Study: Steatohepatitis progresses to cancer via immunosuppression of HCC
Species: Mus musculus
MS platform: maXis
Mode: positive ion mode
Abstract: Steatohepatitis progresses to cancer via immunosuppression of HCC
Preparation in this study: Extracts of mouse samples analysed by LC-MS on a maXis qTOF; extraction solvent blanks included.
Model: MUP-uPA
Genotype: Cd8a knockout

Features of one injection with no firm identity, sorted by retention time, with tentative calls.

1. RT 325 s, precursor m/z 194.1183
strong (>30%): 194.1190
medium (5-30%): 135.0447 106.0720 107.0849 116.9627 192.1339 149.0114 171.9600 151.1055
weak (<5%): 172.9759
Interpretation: Composition C11H16NO2+; not identified further.

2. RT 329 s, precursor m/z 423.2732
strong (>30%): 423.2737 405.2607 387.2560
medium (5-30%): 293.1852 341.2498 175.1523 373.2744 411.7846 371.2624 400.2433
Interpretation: Ion formula probably C24H39O6+. This scan alone may not settle the call. Much of the strong signal is not assigned to this ion.

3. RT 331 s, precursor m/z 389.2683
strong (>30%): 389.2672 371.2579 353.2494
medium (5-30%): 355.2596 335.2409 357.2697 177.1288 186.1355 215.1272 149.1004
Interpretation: Composition C24H37O4+; not identified further.

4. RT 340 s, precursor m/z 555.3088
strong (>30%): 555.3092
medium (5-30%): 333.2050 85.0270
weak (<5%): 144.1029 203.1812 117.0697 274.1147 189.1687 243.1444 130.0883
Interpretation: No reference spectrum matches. Formula: undetermined. Fragments with one fitting formula: 144.1029 C7H14NO2+, 117.0697 C9H9+.

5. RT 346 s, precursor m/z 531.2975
strong (>30%): 397.3119 [C24H45O2S+] 415.3248 [C24H47O3S+] 528.3635
medium (5-30%): 398.3080 529.3595 413.3043 416.3203 157.1027 197.0810 [C10H13O4+] 263.2020 [C17H27O2+]
Interpretation: Ion formula probably C27H47O8S+. Class: Steroids and steroid derivatives. Estimated probability 0.82.

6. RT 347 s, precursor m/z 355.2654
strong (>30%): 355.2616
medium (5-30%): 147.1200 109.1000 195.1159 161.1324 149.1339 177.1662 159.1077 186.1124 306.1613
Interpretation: Ion formula probably C24H35O2+. This scan alone may not settle the call.

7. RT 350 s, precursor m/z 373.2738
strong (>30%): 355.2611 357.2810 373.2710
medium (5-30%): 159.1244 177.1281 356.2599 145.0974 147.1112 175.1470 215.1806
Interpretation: Composition C24H37O3+; not identified further.

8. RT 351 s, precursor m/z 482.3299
strong (>30%): 428.2970 [C27H42NOS+ (loss of 3 H2O)] 446.3076 [C27H44NO2S+ (loss of 2 H2O)] 482.3283 [C27H48NO4S+ (precursor)] 337.2510 [C24H33O+] 429.3016
medium (5-30%): 464.3146 174.0943 [C8H16NOS+] 213.1659 [C13H25S+] 161.1345 353.2017 [C19H31NO3S+•]
Interpretation: [M+H]+ of C27H47NO4S; a weak lead is CSCCNC(=O)CCC(C)C1CCC2C3C(O)CC4CC(O)CCC4(C)C3CC(O)C12C or something close to it. Class: Steroids and steroid derivatives. Estimated probability 0.52.
Possible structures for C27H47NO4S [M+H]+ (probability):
- CSCCNC(=O)CCC(C)C1CCC2C3C(O)CC4CC(O)CCC4(C)C3CC(O)C12C: 0.41
- CSCCNC(=O)CCC(C)C1CCC2C3C(O)C(O)C4CC(O)CCC4(C)C3CCC12C: 0.12
- other: 0.47

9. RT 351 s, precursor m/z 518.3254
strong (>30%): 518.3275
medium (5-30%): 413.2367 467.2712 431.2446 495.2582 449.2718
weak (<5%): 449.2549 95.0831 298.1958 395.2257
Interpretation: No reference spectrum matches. Formula: undetermined.

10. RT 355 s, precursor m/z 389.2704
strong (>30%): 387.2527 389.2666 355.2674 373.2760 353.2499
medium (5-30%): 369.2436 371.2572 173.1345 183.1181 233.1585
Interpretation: C24H37O4+; most likely C24H36O4 as [M+H]+. No structure assigned.

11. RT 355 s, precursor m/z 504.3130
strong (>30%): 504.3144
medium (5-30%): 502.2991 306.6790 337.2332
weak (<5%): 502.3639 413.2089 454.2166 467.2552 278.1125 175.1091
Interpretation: Composition C27H47NNaO4S+; not identified further. Another ion of the same compound would help confirm this.

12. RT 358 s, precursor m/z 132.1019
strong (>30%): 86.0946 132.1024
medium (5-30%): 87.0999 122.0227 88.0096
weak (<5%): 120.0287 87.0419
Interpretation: Composition C6H14NO2+; not identified further. This scan alone may not settle the call.

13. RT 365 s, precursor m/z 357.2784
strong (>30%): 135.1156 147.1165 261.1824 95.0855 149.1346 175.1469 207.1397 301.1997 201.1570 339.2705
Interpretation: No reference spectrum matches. Formula: undetermined. Fragments with one fitting formula: 147.1165 C11H15+, 95.0855 C7H11+.

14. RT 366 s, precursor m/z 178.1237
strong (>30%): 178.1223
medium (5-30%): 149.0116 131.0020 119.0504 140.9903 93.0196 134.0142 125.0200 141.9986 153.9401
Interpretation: Composition C11H16NO+; not identified further. This scan alone may not settle the call.

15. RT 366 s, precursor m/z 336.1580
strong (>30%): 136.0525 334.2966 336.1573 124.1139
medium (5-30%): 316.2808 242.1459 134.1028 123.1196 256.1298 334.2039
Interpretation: Ion formula probably C19H23NNaO3+.

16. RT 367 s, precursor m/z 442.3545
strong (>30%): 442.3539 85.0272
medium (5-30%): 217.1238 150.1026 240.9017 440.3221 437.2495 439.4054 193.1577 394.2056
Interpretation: Ion formula probably C25H48NO5+. This scan alone may not settle the call.

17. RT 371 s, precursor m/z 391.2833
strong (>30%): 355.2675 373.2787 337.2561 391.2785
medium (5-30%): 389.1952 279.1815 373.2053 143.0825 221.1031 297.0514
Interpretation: Ion formula probably C24H39O4+. This scan alone may not settle the call. Much of the strong signal is not assigned to this ion.

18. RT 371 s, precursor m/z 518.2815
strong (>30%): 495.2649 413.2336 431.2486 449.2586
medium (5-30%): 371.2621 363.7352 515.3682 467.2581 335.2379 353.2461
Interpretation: Ion formula probably C34H36N3O2+.

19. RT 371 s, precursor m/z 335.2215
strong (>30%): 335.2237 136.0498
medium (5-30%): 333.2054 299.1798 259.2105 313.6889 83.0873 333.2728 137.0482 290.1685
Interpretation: Ion formula probably C20H31O4+. Much of the strong signal is not assigned to this ion.

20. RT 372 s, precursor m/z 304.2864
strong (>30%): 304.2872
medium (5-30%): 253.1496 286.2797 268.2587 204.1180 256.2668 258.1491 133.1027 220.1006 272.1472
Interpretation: Ion formula probably C17H38NO3+. This scan alone may not settle the call.

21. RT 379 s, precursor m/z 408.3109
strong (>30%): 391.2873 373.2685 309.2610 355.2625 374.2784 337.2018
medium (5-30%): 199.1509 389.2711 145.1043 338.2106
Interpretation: [M+NH4]+ of C24H38O4; a weak lead is 12-Ketolithocholic acid, CC(CCC(=O)O)C1CCC2C3CCC4CC(O)CCC4(C)C3CC(=O)C12C or something close to it. Much of the strong signal is not assigned to this ion.

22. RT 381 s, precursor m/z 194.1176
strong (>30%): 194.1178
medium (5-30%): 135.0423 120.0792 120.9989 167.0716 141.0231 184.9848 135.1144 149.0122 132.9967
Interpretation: Ion formula probably C11H16NO2+.

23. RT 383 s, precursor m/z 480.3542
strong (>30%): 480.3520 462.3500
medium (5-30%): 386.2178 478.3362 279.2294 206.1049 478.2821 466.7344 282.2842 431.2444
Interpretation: Ion formula probably C24H50NO8+. This scan alone may not settle the call.

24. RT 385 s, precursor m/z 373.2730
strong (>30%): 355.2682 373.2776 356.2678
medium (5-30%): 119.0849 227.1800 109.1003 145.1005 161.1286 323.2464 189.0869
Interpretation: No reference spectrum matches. Formula: undetermined. Fragments with one fitting formula: 119.0849 C9H11+.

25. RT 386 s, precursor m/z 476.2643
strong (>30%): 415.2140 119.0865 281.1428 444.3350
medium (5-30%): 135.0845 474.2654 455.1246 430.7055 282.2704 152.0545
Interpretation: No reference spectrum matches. Formula: undetermined. Fragments with one fitting formula: 119.0865 C9H11+.

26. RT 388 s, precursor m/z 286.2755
strong (>30%): 268.2636 [C17H34NO+ (loss of H2O)]
medium (5-30%): 269.2674 238.2607 286.2791 248.9202 241.1411 235.1240 139.0742 165.0223 250.2513
Interpretation: C17H36NO2+; most likely C17H35NO2 as [M+H]+. No structure assigned. Estimated probability 0.88.

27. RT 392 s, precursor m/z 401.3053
strong (>30%): 383.2955 [C26H39O2+ (loss of H2O)] 401.3049 [C26H41O3+ (precursor)]
medium (5-30%): 337.2503 384.2990 159.1162 [C12H15+] 355.2671 371.2932 [C25H39O2+ (loss of CH2O)] 161.1355 131.0859 [C10H11+] 135.1162 [C10H15+]
Interpretation: [M+H-2H2O]+ of C26H44O5; a weak lead is CCOC(=O)CCC(C)C1CCC2C3C(O)C(O)C4CC(O)CCC4(C)C3CCC12C or something close to it. Estimated probability 0.51.
Possible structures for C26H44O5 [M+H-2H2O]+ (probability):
- CCOC(=O)CCC(C)C1CCC2C3C(O)C(O)C4CC(O)CCC4(C)C3CCC12C: 0.40
- other: 0.60

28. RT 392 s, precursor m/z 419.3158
strong (>30%): 401.3051 [C26H41O3+ (loss of H2O)] 383.2935 [C26H39O2+ (loss of 2 H2O)] 159.1176 [C12H15+] 355.2631 [C24H35O2+ (loss of C2H8O2)]
medium (5-30%): 147.1168 [C11H15+] 402.3054 161.1291 384.3034 [C26H40O2+•] 135.1169 [C10H15+] 173.1367
Interpretation: C26H43O4+; most likely C26H42O4 as [M+H]+. No structure assigned. Class: Steroids and steroid derivatives. Estimated probability 0.86.

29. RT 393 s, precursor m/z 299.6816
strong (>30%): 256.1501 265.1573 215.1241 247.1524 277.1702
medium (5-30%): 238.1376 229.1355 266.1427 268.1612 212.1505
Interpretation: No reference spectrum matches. Formula: undetermined.

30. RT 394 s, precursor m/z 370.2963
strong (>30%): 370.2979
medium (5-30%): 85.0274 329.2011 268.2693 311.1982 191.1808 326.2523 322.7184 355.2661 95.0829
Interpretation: Ion formula probably C21H40NO4+.

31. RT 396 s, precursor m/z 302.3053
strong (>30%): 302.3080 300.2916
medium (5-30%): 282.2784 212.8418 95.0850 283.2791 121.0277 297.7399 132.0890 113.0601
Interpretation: Ion formula probably C18H40NO2+.

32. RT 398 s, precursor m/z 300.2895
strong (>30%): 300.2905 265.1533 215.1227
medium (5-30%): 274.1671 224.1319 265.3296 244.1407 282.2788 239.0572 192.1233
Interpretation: Ion formula probably C18H38NO2+. Much of the strong signal is not assigned to this ion.

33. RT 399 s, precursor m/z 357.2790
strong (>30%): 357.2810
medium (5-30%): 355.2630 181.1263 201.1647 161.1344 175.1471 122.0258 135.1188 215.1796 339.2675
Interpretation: Composition C24H37O2+; not identified further.

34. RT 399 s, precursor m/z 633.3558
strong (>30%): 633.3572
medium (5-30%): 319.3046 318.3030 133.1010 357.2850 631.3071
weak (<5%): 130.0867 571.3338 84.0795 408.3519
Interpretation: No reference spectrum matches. Formula: undetermined. Fragments with one fitting formula: 133.1010 C10H13+.
